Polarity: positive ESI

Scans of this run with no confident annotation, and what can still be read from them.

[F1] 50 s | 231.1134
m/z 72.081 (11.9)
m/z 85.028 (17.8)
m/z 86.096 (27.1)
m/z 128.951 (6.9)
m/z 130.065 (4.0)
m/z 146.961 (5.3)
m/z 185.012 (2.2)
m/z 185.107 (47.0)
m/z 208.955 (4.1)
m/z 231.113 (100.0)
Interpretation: Precursor loses CH2O2 to 185.107. Tentative composition C13H15N2O2+. A better scan would help confirm this. Confidence 0.69.
Candidates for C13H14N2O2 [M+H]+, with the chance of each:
- 0.18 Tetrahydroharman-3-carboxylic acid, CC1NC(C(=O)O)Cc2c1[nH]c1ccccc21
- 0.82 something else

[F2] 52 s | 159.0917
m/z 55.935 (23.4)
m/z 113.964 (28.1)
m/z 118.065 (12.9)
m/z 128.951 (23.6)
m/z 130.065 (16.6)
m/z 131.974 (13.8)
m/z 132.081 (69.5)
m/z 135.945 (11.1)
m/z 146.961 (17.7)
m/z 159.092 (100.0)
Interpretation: Precursor loses HCN to 132.081. Ion formula C10H11N2+; adduct and structure open.

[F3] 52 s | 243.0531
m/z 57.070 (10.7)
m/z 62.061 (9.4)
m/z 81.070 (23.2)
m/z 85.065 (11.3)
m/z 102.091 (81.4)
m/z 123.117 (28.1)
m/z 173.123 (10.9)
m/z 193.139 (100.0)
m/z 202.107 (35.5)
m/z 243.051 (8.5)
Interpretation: Tentative composition C11H12KN2O2+. This ion alone may not settle the call.

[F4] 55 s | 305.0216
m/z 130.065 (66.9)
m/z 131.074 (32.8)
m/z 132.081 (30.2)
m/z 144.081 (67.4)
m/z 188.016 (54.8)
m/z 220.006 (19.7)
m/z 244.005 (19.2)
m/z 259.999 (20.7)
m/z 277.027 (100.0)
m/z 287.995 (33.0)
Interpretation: Probably not a sample metabolite as such: iron adduct ion, FeC12H13N2O4+. Confidence 0.71.

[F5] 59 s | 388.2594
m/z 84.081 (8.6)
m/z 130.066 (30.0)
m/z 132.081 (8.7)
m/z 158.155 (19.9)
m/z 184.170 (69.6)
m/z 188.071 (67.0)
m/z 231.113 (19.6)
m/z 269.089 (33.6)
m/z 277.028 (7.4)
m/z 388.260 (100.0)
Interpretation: Main product ions: 188.071 C11H10NO2+, 184.170 C11H22NO+, 130.066 C9H8N+. Likely formula C22H33N3O3 ([M+H]+, ion C22H34N3O3+). Confidence 0.90.
Candidates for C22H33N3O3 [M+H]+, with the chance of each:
- 0.22 CC1(C)CC(O)CC(C)(C)N1CCNC(Cc1c[nH]c2ccccc12)C(=O)O (in silico)
- 0.78 something else

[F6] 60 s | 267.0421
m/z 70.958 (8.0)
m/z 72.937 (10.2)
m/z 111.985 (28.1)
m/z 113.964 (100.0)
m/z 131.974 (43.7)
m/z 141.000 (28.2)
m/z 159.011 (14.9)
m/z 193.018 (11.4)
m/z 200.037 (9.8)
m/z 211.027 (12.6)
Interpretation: Probably not a sample metabolite as such: iron adduct ion, FeC10H15N2O3+. Confidence 0.91.

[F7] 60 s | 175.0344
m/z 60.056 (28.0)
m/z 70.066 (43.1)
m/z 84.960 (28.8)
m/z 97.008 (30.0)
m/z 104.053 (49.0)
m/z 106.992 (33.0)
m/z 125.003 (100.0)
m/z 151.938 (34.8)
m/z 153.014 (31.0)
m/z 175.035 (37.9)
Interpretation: Reads as inorganic or metal-containing ion. A better scan would help confirm this. Confidence 0.78.

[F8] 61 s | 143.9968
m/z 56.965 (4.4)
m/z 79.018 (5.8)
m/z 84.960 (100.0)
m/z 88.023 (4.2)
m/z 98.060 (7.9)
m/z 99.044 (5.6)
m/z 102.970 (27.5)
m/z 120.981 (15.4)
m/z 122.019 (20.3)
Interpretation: Reads as inorganic or metal-containing ion. Confidence 0.80.
